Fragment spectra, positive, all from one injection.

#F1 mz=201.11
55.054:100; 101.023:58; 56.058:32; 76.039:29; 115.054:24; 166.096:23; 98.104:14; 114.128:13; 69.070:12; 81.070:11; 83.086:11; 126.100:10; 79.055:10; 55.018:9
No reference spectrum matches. No formula scored well. Fragments with one fitting formula: 101.023 C4H5O3+, 81.070 C6H9+. Retention 4.1 min.

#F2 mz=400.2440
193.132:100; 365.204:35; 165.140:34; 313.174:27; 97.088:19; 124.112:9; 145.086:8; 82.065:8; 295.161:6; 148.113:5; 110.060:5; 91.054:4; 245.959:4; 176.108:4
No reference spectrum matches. No formula scored well. Fragments with one fitting formula: 145.086 C7H13O3+, 124.112 C8H14N+, 82.065 C5H8N+. Retention 4.1 min.

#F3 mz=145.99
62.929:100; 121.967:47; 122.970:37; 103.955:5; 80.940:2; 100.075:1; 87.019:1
Likely inorganic or metal-containing ion. Estimated probability 0.80. Retention 4.0 min.

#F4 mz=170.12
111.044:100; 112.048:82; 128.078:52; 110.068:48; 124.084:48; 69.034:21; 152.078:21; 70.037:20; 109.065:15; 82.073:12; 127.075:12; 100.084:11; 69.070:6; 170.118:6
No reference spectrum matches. No formula scored well. Retention 4.0 min.

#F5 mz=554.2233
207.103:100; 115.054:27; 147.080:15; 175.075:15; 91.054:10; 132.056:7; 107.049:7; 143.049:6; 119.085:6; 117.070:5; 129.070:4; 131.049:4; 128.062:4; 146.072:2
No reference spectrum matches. No formula scored well. Fragments with one fitting formula: 132.056 C7H6N3+, 119.085 C9H11+, 117.070 C9H9+, 115.054 C9H7+, 107.049 C7H7O+, 91.054 C7H7+. Retention 4.1 min.

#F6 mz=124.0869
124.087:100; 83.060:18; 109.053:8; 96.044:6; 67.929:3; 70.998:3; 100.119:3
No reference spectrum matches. No formula scored well. Fragments with one fitting formula: 83.060 C4H7N2+. Retention 4.1 min.

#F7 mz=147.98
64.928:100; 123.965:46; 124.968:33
Likely inorganic or metal-containing ion. Estimated probability 0.80. Retention 4.0 min.

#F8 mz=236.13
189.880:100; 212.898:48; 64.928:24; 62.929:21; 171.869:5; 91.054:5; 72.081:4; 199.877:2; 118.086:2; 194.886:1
Likely inorganic or metal-containing ion. Estimated probability 0.80. Retention 4.0 min.

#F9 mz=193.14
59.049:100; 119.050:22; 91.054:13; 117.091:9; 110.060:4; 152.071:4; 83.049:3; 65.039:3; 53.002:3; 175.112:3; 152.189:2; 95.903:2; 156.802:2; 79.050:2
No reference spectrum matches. No formula scored well. Fragments with one fitting formula: 117.091 C6H13O2+. Retention 4.0 min.

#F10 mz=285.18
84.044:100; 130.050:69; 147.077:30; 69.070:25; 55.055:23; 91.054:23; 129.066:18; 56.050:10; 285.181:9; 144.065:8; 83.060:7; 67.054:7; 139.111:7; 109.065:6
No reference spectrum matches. No formula scored well. Fragments with one fitting formula: 144.065 C6H10NO3+, 130.050 C5H8NO3+, 129.066 C5H9N2O2+, 109.065 C7H9O+, 91.054 C7H7+, 84.044 C4H6NO+, 83.060 C4H7N2+, 69.070 C5H9+, 67.054 C5H7+, 56.050 C3H6N+, 55.055 C4H7+. Often a marker: 91.054 (benzyl or tropylium), 84.044 (glutamate or glutamine fragment); isomers are possible. Retention 4.0 min.

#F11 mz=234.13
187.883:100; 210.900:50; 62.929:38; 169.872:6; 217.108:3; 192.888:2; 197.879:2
Likely inorganic or metal-containing ion. Estimated probability 0.80. Retention 4.0 min.

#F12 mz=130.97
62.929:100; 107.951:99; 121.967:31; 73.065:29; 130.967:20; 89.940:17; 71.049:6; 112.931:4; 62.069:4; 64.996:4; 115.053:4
Likely inorganic or metal-containing ion. Estimated probability 0.80. Retention 4.0 min.

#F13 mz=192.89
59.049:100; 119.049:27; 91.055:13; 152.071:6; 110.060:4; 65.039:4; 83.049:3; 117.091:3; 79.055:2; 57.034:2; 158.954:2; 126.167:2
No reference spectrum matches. No formula scored well. Retention 4.0 min.

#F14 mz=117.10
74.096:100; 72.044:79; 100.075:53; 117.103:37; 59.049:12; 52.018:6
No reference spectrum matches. No formula scored well. Fragments with one fitting formula: 100.075 C5H10NO+. Retention 4.2 min.

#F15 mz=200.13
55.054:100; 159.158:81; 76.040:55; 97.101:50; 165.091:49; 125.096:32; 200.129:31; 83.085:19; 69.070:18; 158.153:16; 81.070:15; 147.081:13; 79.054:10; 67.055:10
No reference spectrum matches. No formula scored well. Fragments with one fitting formula: 97.101 C7H13+, 81.070 C6H9+, 76.040 C2H6NO2+, 69.070 C5H9+, 67.055 C5H7+, 55.054 C4H7+. Retention 4.1 min.

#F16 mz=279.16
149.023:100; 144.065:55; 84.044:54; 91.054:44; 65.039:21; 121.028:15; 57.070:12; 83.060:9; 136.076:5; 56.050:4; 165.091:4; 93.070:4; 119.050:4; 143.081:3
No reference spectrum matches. No formula scored well. Fragments with one fitting formula: 91.054 C7H7+, 84.044 C4H6NO+, 83.060 C4H7N2+, 65.039 C5H5+, 57.070 C4H9+. Often a marker: 91.054 (benzyl or tropylium), 84.044 (glutamate or glutamine fragment); isomers are possible. Retention 4.2 min.

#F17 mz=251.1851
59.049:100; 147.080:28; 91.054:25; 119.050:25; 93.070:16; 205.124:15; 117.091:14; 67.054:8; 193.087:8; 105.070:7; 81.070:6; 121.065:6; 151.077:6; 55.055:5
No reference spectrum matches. No formula scored well. Fragments with one fitting formula: 117.091 C6H13O2+, 105.070 C8H9+, 59.049 C3H7O+. Retention 4.0 min.

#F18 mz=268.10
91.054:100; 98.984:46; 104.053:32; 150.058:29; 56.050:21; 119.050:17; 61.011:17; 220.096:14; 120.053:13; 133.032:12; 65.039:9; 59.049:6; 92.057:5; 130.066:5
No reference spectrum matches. No formula scored well. Fragments with one fitting formula: 91.054 C7H7+, 65.039 C5H5+, 59.049 C3H7O+, 56.050 C3H6N+. Often a marker: 91.054 (benzyl or tropylium); isomers are possible. Retention 4.0 min.

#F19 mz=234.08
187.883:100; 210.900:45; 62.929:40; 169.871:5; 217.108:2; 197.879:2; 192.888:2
Likely inorganic or metal-containing ion. Estimated probability 0.80. Retention 4.0 min.

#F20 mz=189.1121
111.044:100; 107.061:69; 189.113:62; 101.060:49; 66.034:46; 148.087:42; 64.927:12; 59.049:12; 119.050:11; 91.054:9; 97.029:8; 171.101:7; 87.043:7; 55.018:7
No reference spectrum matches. No formula scored well. Fragments with one fitting formula: 148.087 C8H10N3+, 107.061 C6H7N2+, 101.060 C5H9O2+, 66.034 C4H4N+, 59.049 C3H7O+, 55.018 C3H3O+. Retention 4.1 min.

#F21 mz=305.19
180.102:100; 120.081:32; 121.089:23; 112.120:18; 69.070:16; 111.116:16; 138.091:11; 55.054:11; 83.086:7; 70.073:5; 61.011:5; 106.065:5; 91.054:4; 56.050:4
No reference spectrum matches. No formula scored well. Fragments with one fitting formula: 111.116 C8H15+, 83.086 C6H11+, 69.070 C5H9+, 55.054 C4H7+. Retention 4.1 min.

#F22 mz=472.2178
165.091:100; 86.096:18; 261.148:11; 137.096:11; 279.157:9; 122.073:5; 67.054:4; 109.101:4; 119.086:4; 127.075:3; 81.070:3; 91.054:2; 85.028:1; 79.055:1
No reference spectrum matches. No formula scored well. Fragments with one fitting formula: 137.096 C9H13O+, 86.096 C5H12N+. Often a marker: 86.096 (leucine or isoleucine immonium); isomers are possible. Retention 4.2 min.

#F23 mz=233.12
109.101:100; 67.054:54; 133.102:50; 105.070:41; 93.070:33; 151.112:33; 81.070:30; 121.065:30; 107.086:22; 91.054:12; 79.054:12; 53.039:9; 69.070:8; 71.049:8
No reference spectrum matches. No formula scored well. Fragments with one fitting formula: 109.101 C8H13+, 81.070 C6H9+, 71.049 C4H7O+, 69.070 C5H9+, 67.054 C5H7+, 53.039 C4H5+. Retention 4.1 min.

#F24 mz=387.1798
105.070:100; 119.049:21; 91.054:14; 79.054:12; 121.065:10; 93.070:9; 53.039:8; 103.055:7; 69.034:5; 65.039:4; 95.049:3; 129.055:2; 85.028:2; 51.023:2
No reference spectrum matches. No formula scored well. Fragments with one fitting formula: 121.065 C8H9O+, 105.070 C8H9+, 103.055 C8H7+, 93.070 C7H9+, 91.054 C7H7+, 79.054 C6H7+, 69.034 C4H5O+. Retention 4.1 min.

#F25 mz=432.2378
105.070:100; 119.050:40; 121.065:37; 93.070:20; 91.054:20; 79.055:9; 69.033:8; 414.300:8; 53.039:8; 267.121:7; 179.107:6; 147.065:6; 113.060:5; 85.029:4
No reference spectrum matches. No formula scored well. Fragments with one fitting formula: 147.065 C6H11O4+, 121.065 C8H9O+, 105.070 C8H9+, 93.070 C7H9+, 91.054 C7H7+, 79.055 C6H7+, 69.033 C4H5O+, 53.039 C4H5+. Often a marker: 91.054 (benzyl or tropylium); isomers are possible. Retention 4.1 min.

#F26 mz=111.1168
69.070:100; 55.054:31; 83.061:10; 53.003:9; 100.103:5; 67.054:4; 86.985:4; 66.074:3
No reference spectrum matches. No formula scored well. Fragments with one fitting formula: 69.070 C5H9+, 55.054 C4H7+. Retention 4.1 min.

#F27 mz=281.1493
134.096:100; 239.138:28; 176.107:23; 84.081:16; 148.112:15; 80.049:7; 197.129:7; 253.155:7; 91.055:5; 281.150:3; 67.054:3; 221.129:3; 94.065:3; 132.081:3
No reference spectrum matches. No formula scored well. Fragments with one fitting formula: 148.112 C10H14N+, 134.096 C9H12N+, 91.055 C7H7+, 84.081 C5H10N+, 80.049 C5H6N+. Often a marker: 84.081 (lysine or pipecolate immonium); isomers are possible. Retention 4.1 min.

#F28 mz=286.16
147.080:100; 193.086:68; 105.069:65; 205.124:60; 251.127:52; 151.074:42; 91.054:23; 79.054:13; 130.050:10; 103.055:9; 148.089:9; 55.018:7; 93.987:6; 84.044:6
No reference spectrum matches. No formula scored well. Fragments with one fitting formula: 103.055 C8H7+, 91.054 C7H7+, 84.044 C4H6NO+, 79.054 C6H7+, 55.018 C3H3O+. Often a marker: 91.054 (benzyl or tropylium); isomers are possible. Retention 4.1 min.

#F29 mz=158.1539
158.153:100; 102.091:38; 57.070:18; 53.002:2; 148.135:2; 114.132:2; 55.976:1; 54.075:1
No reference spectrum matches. No formula scored well. Fragments with one fitting formula: 102.091 C5H12NO+, 57.070 C4H9+. Retention 4.0 min.

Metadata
Organism: Homo sapiens
Mass spectrometer: Q Exactive
Study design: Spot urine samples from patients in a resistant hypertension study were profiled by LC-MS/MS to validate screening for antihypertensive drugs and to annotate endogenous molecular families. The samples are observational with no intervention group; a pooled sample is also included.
Sample: extract: chloroform/methanol/water (1:3:1); smoking: NonSmoker; clinical group: resistant hypertension patients; method: pHILIC, Q Exactive, positive mode MS/MS; material: urine
Study: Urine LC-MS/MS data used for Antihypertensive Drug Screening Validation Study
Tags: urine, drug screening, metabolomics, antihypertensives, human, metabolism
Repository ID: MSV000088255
